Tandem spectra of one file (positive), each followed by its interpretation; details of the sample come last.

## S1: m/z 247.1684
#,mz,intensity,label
1,80.9469,10,
2,120.9645,2,
3,124.0870,100,C6H10N3+
4,125.0909,10,
5,125.9791,1,
6,148.0878,14,C8H10N3+
7,165.1165,2,
8,175.0296,2,
9,176.9967,2,
10,189.1194,2,
11,205.0004,2,
12,205.1058,2,
13,206.1401,12,C10H16N5+
14,207.1427,2,
15,207.9849,2,
16,213.0105,2,
17,247.1701,15,
-> Best ion formula, uncertain: C12H19N6+. This scan alone may not settle the call. Estimated probability 0.90. Observed at 6.9 min.

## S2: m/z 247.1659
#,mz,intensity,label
1,80.9464,10,
2,83.0554,2,
3,90.9770,3,
4,104.9904,2,
5,124.0500,3,
6,124.0872,100,C6H10N3+
7,125.0921,8,
8,148.0864,4,C8H10N3+
9,158.9874,3,
10,165.1141,2,
11,189.1120,4,
12,206.1392,9,C10H16N5+
13,247.1679,17,C12H19N6+ precursor
-> Ion formula C12H19N6+; adduct and structure open. This scan alone may not settle the call. Estimated probability 0.92. Observed at 7.1 min.

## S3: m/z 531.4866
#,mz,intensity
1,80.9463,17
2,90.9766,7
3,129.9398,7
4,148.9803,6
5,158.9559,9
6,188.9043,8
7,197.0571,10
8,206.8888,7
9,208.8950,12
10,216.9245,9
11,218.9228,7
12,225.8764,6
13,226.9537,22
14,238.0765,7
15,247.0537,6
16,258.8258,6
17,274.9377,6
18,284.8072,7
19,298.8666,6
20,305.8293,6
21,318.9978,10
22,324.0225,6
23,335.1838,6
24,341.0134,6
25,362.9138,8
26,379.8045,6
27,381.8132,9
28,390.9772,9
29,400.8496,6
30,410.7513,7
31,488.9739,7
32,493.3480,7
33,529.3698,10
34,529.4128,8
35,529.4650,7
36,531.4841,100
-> Ion formula C32H64N2NaO2+; adduct and structure open. Another ion of the same compound would help confirm this. Observed at 7.1 min.

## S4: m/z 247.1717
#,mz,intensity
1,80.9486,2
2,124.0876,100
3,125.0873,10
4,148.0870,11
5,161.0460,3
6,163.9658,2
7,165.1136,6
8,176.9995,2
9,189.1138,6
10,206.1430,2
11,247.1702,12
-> Best ion formula, uncertain: C16H23O2+. Estimated probability 0.54. Observed at 7.1 min.

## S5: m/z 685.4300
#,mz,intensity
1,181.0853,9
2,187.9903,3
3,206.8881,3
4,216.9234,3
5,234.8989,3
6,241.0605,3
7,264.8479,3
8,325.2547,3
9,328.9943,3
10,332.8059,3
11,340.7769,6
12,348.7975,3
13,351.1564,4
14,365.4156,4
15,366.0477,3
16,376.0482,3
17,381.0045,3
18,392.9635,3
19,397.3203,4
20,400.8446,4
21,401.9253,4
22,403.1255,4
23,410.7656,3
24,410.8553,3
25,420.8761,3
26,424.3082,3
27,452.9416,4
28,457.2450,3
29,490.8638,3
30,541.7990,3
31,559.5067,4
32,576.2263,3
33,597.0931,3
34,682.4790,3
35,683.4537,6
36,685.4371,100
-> Reads as siloxane background ion. This scan alone may not settle the call. Estimated probability 0.77. Observed at 7.2 min.

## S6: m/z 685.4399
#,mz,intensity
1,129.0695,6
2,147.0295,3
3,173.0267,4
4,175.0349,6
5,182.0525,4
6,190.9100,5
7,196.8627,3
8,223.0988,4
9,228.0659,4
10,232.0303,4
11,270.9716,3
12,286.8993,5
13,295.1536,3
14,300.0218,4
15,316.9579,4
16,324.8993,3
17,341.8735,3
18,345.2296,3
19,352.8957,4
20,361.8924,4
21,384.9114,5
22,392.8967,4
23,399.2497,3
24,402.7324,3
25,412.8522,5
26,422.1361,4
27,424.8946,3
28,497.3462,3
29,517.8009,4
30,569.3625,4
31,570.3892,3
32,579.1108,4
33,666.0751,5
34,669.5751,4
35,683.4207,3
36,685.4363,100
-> Reads as siloxane background ion. This scan alone may not settle the call. Estimated probability 0.88. Observed at 7.2 min.

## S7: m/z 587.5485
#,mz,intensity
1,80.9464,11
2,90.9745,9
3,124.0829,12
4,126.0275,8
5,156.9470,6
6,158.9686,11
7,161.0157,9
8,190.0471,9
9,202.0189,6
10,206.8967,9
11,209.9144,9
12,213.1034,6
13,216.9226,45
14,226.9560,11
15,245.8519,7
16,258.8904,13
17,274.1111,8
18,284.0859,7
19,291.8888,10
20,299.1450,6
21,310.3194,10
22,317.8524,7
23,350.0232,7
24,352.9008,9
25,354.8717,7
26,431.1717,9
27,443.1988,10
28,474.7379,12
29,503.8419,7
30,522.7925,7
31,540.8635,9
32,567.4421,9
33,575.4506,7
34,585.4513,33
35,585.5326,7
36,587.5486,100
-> Ion formula C36H72N2NaO2+; adduct and structure open. Another ion of the same compound would help confirm this. Much of the strong signal is not assigned to this ion. Observed at 7.4 min.

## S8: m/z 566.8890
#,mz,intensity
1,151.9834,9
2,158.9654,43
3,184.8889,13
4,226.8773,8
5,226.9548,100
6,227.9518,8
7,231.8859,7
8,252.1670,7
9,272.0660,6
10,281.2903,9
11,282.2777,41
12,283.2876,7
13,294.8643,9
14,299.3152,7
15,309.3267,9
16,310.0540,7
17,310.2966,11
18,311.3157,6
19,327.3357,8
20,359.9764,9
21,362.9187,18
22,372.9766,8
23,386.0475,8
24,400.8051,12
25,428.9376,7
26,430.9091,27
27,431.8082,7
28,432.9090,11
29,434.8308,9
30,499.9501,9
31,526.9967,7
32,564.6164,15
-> Reads as inorganic or metal-containing ion. This scan alone may not settle the call. Estimated probability 0.78. Observed at 7.5 min.

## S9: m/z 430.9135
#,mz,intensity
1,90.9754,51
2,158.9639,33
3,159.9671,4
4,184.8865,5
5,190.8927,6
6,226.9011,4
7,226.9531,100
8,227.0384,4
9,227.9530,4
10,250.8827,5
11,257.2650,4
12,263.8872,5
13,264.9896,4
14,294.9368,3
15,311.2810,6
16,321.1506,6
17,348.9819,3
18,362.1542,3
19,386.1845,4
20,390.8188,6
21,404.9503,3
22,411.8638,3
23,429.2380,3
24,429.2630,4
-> Reads as inorganic or metal-containing ion. Estimated probability 0.80. Observed at 7.5 min.

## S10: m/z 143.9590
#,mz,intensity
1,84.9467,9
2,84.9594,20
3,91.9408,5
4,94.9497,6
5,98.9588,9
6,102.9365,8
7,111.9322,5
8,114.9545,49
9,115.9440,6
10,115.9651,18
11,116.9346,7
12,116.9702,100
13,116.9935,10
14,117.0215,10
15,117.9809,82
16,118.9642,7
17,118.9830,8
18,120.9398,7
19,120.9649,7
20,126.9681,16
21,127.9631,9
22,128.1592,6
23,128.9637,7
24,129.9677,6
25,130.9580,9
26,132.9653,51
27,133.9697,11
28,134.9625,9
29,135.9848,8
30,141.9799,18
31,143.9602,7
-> Reads as inorganic or metal-containing ion. Estimated probability 0.80. Observed at 7.5 min.

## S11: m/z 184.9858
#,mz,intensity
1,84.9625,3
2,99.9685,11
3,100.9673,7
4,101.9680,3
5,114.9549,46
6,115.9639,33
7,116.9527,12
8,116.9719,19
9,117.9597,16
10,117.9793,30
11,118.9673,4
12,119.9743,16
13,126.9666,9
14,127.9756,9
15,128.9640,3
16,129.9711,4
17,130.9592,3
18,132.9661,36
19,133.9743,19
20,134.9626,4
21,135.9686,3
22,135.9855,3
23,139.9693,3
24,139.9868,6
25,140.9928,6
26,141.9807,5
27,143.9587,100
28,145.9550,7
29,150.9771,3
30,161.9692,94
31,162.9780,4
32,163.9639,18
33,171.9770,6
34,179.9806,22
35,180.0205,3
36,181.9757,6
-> Reads as inorganic or metal-containing ion. Estimated probability 0.80. Observed at 7.5 min.

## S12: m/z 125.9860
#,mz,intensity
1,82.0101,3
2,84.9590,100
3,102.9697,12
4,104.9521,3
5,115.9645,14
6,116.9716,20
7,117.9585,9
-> Reads as inorganic or metal-containing ion. Estimated probability 0.80. Observed at 7.5 min.

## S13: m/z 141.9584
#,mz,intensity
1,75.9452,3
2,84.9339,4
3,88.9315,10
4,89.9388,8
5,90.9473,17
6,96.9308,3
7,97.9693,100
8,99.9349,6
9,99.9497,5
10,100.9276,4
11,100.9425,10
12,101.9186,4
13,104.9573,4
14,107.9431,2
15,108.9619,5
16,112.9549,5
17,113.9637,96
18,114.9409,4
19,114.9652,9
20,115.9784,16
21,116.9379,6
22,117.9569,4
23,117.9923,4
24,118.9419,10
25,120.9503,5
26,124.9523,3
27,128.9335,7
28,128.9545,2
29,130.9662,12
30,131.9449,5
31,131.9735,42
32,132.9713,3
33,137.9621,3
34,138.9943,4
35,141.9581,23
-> Reads as inorganic or metal-containing ion. Estimated probability 0.80. Observed at 7.6 min.

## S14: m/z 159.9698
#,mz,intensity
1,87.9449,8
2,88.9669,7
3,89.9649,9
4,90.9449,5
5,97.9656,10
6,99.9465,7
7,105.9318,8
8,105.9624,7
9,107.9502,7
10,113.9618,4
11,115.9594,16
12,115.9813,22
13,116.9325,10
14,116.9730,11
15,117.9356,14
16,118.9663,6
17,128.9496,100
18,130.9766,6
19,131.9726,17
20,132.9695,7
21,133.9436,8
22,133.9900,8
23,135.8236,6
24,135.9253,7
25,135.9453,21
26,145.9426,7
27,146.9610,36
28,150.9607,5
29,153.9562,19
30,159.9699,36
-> Reads as inorganic or metal-containing ion. This scan alone may not settle the call. Estimated probability 0.78. Observed at 7.6 min.

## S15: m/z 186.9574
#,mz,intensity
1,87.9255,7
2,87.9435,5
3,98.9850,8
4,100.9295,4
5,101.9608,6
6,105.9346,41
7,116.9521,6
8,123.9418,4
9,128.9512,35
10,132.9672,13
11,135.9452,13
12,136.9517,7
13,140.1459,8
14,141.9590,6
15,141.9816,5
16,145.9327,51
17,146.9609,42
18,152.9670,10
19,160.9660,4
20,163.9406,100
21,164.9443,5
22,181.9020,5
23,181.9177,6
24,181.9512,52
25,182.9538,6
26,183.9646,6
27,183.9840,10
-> Reads as inorganic or metal-containing ion. Estimated probability 0.80. Observed at 7.6 min.

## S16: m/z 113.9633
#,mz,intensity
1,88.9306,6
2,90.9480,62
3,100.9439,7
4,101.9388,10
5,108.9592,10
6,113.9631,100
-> Reads as inorganic or metal-containing ion. Estimated probability 0.80. Observed at 7.6 min.

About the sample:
Source: Homo sapiens
Instrument: maXis
Preparation in this study: Blood plasma untargeted LC-MS/MS on a maXis qTOF, positive mode.
Run details: time: 030 min after dosing; clinical group: after antibiotics; treatment: probe drugs (omeprazole, dextromethorphan, caffeine, midazolam); material: blood plasma; method: LC-MS/MS positive mode maXis
Title: INN - Drug Metabolism Blood
Tags: blood, human, mass spectrometry, metabolomics, untargeted, drug metabolism
Repository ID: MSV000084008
